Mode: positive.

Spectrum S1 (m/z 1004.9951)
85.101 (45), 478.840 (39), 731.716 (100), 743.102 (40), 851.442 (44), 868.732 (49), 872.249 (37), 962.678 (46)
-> Ion formula probably C65H130NO5+. Some main peaks are unassigned, so the spectrum may be mixed.

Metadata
Sample origin: Homo sapiens
Acquired on: Thermo Q Exactive Orbitrap
This injection: strain: CWR22res; material: prostate cancer cells; extract: butanol-methanol 1:1; genotype: THEM6 overexpression; chromatography: Reversed phase; Acquity CSH C18 (100 x 2.1mm, 1.7um); condition: CWR22res_T6_OE
Dataset: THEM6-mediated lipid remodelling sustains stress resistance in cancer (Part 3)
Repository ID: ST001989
